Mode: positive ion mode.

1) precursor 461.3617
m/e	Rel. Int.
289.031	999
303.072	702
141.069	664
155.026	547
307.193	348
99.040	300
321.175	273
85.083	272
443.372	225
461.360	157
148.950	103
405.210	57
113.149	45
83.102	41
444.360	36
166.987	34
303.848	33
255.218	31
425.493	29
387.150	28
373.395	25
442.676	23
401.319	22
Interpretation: Ion formula C29H49O4+; adduct and structure open. A better scan would help confirm this. Some main peaks are unassigned, so the spectrum may be mixed. RT 80.0 min.

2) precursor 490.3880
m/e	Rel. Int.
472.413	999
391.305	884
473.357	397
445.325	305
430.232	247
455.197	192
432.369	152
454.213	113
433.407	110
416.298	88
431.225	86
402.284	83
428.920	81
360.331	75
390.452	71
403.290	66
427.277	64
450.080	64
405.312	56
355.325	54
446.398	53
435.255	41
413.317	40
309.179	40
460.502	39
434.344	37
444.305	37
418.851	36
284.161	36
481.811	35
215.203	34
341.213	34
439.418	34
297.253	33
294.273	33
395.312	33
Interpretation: Tentative composition C30H52NO4+. RT 80.5 min.

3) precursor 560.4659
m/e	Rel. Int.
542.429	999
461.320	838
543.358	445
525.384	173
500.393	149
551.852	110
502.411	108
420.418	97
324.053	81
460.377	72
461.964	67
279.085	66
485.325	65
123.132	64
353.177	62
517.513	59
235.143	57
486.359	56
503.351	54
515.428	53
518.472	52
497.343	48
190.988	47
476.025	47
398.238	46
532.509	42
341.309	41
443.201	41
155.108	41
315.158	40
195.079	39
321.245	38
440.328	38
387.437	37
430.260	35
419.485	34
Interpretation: Tentative composition C35H62NO4+. A better scan would help confirm this. RT 79.8 min.

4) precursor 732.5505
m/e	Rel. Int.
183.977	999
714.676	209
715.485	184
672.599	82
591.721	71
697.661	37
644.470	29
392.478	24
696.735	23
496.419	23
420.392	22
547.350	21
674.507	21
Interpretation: Tentative composition C40H79NO8P+. A better scan would help confirm this. Confidence 0.68. RT 81.0 min.

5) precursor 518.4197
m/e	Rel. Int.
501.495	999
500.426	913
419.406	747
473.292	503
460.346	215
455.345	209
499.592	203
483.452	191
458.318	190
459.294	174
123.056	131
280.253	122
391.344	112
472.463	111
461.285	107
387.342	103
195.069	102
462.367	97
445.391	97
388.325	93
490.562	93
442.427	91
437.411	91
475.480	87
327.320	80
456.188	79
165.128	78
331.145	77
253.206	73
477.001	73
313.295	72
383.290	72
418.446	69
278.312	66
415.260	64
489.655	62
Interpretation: Tentative composition C32H56NO4+. Some main peaks are unassigned, so the spectrum may be mixed. RT 80.1 min.

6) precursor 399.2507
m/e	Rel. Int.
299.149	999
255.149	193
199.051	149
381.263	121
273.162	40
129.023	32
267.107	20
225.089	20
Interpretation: Ion formula C18H40O7P+; adduct and structure open. A better scan would help confirm this. Some main peaks are unassigned, so the spectrum may be mixed. RT 80.5 min.

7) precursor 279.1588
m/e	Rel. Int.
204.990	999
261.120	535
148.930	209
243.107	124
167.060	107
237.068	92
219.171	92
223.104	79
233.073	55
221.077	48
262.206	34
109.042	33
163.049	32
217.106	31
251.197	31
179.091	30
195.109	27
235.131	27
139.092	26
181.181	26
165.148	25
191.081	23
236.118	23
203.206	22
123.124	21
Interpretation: Ion formula C16H23O4+; adduct and structure open. A better scan would help confirm this. Some main peaks are unassigned, so the spectrum may be mixed. RT 80.3 min.

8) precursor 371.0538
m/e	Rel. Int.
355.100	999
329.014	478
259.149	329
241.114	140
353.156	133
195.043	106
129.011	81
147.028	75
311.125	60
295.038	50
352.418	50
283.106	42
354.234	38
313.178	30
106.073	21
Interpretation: Reads as metal adduct ion. A better scan would help confirm this. Confidence 0.76. RT 80.6 min.

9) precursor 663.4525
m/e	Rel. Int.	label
495.266	999	C30H40O4P+
551.328	526	C34H48O4P+
439.203	168	C26H32O4P+
607.391	107	C38H56O4P+ (C4H8 lost)
427.063	24
Interpretation: Likely Tris(2,4-di-tert-butylphenyl)phosphate, CC(C)(C)c1ccc(OP(=O)(Oc2ccc(C(C)(C)C)cc2C(C)(C)C)Oc2ccc(C(C)(C)C)cc2C(C)(C)C)c(C(C)(C)C)c1 (C42H63O4P, [M+H]+). Likely class: Organic phosphoric acids and derivatives. Confidence 0.80. RT 80.9 min.
Candidates for C42H63O4P [M+H]+, with the chance of each: Tris(2,4-di-tert-butylphenyl)phosphate, CC(C)(C)c1ccc(OP(=O)(Oc2ccc(C(C)(C)C)cc2C(C)(C)C)Oc2ccc(C(C)(C)C)cc2C(C)(C)C)c(C(C)(C)C)c1, p=80%; tris(3,5-ditert-butylphenyl) phosphate, CC(C)(C)c1cc(OP(=O)(Oc2cc(C(C)(C)C)cc(C(C)(C)C)c2)Oc2cc(C(C)(C)C)cc(C(C)(C)C)c2)cc(C(C)(C)C)c1, p=4%; none of these, p=16%

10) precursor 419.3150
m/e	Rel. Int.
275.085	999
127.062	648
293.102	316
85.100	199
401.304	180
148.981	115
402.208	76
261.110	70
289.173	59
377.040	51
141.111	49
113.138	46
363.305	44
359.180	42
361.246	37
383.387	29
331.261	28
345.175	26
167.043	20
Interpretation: Tentative composition C26H43O4+. Some main peaks are unassigned, so the spectrum may be mixed. RT 79.8 min.

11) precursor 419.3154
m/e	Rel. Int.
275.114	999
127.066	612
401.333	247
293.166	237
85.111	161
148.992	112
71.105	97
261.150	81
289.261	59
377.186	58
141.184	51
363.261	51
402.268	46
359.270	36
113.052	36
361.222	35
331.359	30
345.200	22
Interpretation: Tentative composition C26H43O4+. A better scan would help confirm this. Some main peaks are unassigned, so the spectrum may be mixed. RT 80.9 min.

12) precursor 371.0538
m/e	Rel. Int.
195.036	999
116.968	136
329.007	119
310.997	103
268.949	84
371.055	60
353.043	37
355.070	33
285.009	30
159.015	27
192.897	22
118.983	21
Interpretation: Reads as metal adduct ion. A better scan would help confirm this. Confidence 0.76. RT 79.6 min.

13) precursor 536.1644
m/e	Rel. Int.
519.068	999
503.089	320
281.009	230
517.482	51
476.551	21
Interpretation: Reads as siloxane background ion. A better scan would help confirm this. Confidence 0.93. RT 80.7 min.

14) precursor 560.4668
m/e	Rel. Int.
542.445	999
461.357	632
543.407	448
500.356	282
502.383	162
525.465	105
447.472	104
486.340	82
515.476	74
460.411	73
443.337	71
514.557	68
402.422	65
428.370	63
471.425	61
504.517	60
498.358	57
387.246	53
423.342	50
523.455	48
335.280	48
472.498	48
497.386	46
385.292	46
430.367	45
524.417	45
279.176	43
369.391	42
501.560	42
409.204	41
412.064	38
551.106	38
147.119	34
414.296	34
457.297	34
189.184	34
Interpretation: Ion formula C35H62NO4+; adduct and structure open. A better scan would help confirm this. Some main peaks are unassigned, so the spectrum may be mixed. RT 81.0 min.

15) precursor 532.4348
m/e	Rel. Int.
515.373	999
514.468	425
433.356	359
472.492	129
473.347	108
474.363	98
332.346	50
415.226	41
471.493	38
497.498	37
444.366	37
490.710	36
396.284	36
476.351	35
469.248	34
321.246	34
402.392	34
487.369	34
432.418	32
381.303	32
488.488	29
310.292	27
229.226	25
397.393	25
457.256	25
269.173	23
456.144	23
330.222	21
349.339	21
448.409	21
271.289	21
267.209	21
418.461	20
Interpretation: Tentative composition C33H58NO4+. A better scan would help confirm this. RT 80.5 min.

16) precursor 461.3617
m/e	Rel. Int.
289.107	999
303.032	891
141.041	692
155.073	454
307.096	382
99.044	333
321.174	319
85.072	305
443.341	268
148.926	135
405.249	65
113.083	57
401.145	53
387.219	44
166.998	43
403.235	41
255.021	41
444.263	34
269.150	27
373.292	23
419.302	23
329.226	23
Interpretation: Ion formula C29H49O4+; adduct and structure open. A better scan would help confirm this. Some main peaks are unassigned, so the spectrum may be mixed. RT 81.1 min.

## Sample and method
Species: Mus musculus
MS platform: LTQ Orbitrap Velos Pro
Run details: material: lung; method: lipidomics LC-MS/MS positive mode, LTQ Orbitrap Velos Pro; time: 7 days
Dataset: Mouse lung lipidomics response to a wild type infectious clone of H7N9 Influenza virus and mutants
